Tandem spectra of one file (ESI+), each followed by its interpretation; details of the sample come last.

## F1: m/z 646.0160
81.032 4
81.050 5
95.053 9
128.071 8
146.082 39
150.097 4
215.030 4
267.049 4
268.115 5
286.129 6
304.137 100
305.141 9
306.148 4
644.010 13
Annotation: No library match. Formula: undetermined. By mass alone: 146.082 C6H12NO3+, 128.071 C6H10NO2+. Observed at 15 s.

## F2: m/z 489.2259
98.082 6
113.106 15 C6H13N2+
150.978 6
151.085 14 C8H11N2O+
169.097 14 C8H13N2O2+
226.881 5
284.121 6 C16H18N3S+
299.115 10
312.162 6 C16H26NO3S+
329.155 8
344.146 27 C17H20N4O4+•
413.263 15 C22H33N6O2+ loss of CO2S
446.534 7
489.227 100 C23H33N6O4S+ precursor
Annotation: Tentatively Vardenafil, CCCc1nc(C)c2c(=O)nc(-c3cc(S(=O)(=O)N4CCN(CC)CC4)ccc3OCC)[nH]n12 (C23H32N6O4S, [M+H]+). Class: Benzene and substituted derivatives. Estimated probability 0.58. Observed at 235 s.
Ranked candidates for C23H32N6O4S [M+H]+: Vardenafil, CCCc1nc(C)c2c(=O)nc(-c3cc(S(=O)(=O)N4CCN(CC)CC4)ccc3OCC)[nH]n12: 0.58; other: 0.42

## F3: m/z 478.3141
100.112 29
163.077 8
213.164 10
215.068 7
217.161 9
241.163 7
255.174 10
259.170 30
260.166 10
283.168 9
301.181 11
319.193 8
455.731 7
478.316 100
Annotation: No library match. Formula: undetermined. By mass alone: 100.112 C6H14N+. Observed at 243 s.

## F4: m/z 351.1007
87.025 19
114.037 74 C5H8NS+
115.041 15
124.935 12
126.044 9
160.042 100 C6H10NO2S+
161.045 16
188.935 10
214.983 12
227.940 11
254.016 11
254.948 10
297.992 11
349.182 10
Annotation: [M+H]+ of C16H18N2O5S; probably penicillin v, CC1(C)SC2C(NC(=O)COc3ccccc3)C(=O)N2C1C(=O)O or a near isomer. Estimated probability 0.89. Observed at 277 s.
Ranked candidates for C16H18N2O5S [M+H]+: penicillin v, CC1(C)SC2C(NC(=O)COc3ccccc3)C(=O)N2C1C(=O)O: 0.38; Penicillin X, CC1(C)SC2C(NC(=O)Cc3ccc(O)cc3)C(=O)N2C1C(=O)O: 0.05; other: 0.57

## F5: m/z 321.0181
128.028 5
138.009 22 C7H5ClN+
162.975 8
163.005 14 C8H4ClN2+
194.082 7
229.052 77 C13H10ClN2+ loss of C2HClO2
230.055 8
231.049 15
265.029 7 C13H11Cl2N2+ loss of C2O2
275.013 100 C14H9Cl2N2+ loss of CH2O2
276.017 17
277.010 57
303.010 17 C15H9Cl2N2O+ loss of H2O
305.004 9
Annotation: Tentatively lorazepam, O=C1Nc2ccc(Cl)cc2C(c2ccccc2Cl)=NC1O (C15H10Cl2N2O2, [M+H]+). Class: Benzodiazepines. Estimated probability 0.62. Observed at 281 s.
Ranked candidates for C15H10Cl2N2O2 [M+H]+: lorazepam, O=C1Nc2ccc(Cl)cc2C(c2ccccc2Cl)=NC1O: 0.62; O=C1Cc2ccc(Cl)nc2C(c2ccccc2Cl)=NC1O: 0.11; O=C1C(O)N=C(c2ccccc2Cl)c2ccccc2N1Cl: 0.06; O=C1CN(O)C(c2ccccc2Cl)=c2cc(Cl)ccc2=N1: 0.04; other: 0.17

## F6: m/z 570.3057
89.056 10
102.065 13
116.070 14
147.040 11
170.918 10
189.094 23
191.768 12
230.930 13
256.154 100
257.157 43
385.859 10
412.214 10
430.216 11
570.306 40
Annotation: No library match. Formula: undetermined. By mass alone: 116.070 C5H10NO2+, 102.065 C3H8N3O+. Observed at 290 s.

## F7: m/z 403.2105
105.071 27
121.063 18
145.099 16
148.092 13
161.095 13 C11H13O+
163.113 100 C11H15O+
201.126 13 C14H17O+
239.141 16 C17H19O+
283.169 14 C19H23O2+
301.181 20 C19H25O3+ (*C1(O)CCC2C3CCC4=CC(=O)CCC4(C)C3C(=O)CC21C)
325.178 13 C21H25O3+ loss of C2H6O3
343.188 47 C21H27O4+ (*CC(=O)C1(O)CCC2C3CCC4=CC(=O)CCC4(C)C3C(=O)CC21C)
387.110 12
403.211 33 C23H31O6+ precursor
Annotation: Likely Cortisone acetate, CC(=O)OCC(=O)C1(O)CCC2C3CCC4=CC(=O)CCC4(C)C3C(=O)CC21C (C23H30O6, [M+H]+). Class: Steroids and steroid derivatives. Estimated probability 0.77. Observed at 304 s.
Ranked candidates for C23H30O6 [M+H]+: Cortisone acetate, CC(=O)OCC(=O)C1(O)CCC2C3CCC4=CC(=O)CCC4(C)C3C(=O)CC21C: 0.77; CC12CCC(=O)CC1=CCC1C2C(=O)CC2(C)C1CCC21OCOC12COCO2: 0.06; CC(=O)OC1(C(=O)CO)CCC2C3CCC4=CC(=O)CCC4(C)C3C(=O)CC21C: 0.04; other: 0.13

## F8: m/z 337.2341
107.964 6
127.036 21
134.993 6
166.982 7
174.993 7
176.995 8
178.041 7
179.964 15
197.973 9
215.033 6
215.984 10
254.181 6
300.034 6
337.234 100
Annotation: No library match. Formula: undetermined. Observed at 344 s.

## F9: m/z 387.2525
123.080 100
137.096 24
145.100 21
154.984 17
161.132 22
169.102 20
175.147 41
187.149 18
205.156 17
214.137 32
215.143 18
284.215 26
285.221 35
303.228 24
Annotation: [M+H]+ of C24H34O4; probably Medroxyprogesterone acetate, CC(=O)OC1(C(C)=O)CCC2C3CC(C)C4=CC(=O)CCC4(C)C3CCC21C or a near isomer. Observed at 382 s.

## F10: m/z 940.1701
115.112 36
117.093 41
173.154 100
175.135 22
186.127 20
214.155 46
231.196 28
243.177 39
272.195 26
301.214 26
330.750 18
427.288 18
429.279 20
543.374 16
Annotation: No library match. Formula: undetermined. By mass alone: 173.154 C10H21O2+, 115.112 C7H15O+. Observed at 669 s.

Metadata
MS platform: maXis
Sample: method: maXis, positive mode; material: 137 standards mixture; dose: 100nM; run type: standard
Project: 137 Standards maXis No Background Positive
